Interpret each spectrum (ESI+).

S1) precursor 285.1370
    {91.044, 538}
    {99.020, 446} [C3H3N2O2+]
    {102.105, 459}
    {105.071, 1142} [C8H9+]
    {107.048, 9199} [C7H7O+]
    {110.074, 2323}
    {112.022, 433}
    {113.028, 3857}
    {114.037, 538}
    {120.084, 656}
    {121.050, 538} [C5H5N4+]
    {126.090, 1142}
    {144.049, 2034}
    {145.048, 446}
    {152.076, 551}
    {257.123, 525}
    {267.065, 1142}
    {285.137, 10000} [precursor]
Call: Best ion formula, uncertain: C15H17N4O2+. A better scan would help confirm this. (p = 0.72). Retention 4.1 min.
Structure candidates, most likely first: Phe-his, NC(Cc1ccccc1)C(=O)NC(Cc1cnc[nH]1)C(=O)O as [M+H-H2O]+: 21%; CYCLO(-HIS-PHE), O=C1NC(Cc2cnc[nH]2)C(=O)NC1Cc1ccccc1 as [M+H]+: 20%; none of these: 59%

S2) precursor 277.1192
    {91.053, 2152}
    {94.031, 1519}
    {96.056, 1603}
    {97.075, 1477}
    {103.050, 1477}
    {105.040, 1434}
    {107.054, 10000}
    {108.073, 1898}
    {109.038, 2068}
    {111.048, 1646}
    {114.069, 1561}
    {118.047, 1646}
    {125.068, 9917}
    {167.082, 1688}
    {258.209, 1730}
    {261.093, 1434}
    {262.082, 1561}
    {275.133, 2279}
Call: Best ion formula, uncertain: C14H17N2O4+. A better scan would help confirm this. Retention 4.1 min.

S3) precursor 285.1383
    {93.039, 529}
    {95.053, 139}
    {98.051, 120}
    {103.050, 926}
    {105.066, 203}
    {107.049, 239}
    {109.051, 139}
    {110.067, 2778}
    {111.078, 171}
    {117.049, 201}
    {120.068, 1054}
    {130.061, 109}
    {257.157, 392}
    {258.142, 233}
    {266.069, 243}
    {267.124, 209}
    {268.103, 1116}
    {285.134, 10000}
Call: Best ion formula, uncertain: C15H17N4O2+. A better scan would help confirm this. Retention 4.3 min.

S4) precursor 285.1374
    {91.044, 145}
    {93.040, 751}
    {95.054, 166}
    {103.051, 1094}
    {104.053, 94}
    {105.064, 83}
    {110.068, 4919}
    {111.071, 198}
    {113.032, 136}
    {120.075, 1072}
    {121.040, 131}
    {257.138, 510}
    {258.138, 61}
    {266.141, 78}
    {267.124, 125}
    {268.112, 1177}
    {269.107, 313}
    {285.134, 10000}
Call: Best ion formula, uncertain: C15H17N4O2+. Retention 4.4 min.

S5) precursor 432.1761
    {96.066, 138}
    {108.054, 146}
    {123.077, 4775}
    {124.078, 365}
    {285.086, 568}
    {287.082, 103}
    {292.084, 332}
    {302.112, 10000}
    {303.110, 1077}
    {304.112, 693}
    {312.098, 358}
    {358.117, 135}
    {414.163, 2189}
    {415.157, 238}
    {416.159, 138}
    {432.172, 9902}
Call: Neutral losses: H2O to 414.163. Formula candidates: C19H27N3NaO7+ (92% of fragment height); C21H26N3O7+ (89% of fragment height). Retention 4.9 min.

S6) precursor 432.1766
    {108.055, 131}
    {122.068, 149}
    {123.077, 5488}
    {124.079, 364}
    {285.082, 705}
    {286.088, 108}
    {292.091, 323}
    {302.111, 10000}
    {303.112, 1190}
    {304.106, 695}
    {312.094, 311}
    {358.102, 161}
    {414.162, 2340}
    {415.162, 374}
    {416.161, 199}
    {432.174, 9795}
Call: Neutral losses: H2O to 414.162. Formula candidates: C21H26N3O7+ (91% of fragment height); C19H27N3NaO7+ (91% of fragment height). Retention 4.9 min.

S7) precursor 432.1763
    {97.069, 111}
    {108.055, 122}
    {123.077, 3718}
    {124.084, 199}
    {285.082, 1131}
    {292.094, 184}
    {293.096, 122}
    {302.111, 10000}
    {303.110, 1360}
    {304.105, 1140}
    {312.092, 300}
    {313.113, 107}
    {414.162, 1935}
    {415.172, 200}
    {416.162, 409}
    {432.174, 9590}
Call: Neutral losses: H2O to 414.162. Formula candidates: C17H32NNaO8P+ (98% of fragment height); C21H26N3O7+ (92% of fragment height). Retention 5.0 min.

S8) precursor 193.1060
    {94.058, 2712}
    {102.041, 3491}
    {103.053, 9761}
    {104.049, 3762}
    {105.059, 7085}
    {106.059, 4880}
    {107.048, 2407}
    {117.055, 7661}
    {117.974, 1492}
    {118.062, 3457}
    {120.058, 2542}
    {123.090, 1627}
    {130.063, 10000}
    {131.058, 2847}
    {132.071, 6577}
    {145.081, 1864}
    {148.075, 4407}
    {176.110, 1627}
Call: Neutral losses: C3H9NO2 to 102.041. Retention 6.0 min.

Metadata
The study covers: Salinispora, Pseudomonas stutzeri, Pseudomonas plecoglossicida, Bacillus velezensis
Instrument: micrOTOF-Q II
Preparation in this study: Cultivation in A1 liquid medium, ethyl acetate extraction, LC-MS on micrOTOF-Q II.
Extract: ethyl acetate
Medium: A1 liquid medium
Material: culture extract
Data set: Dataset Creation from GNPS Molcular Networking - LOTE03
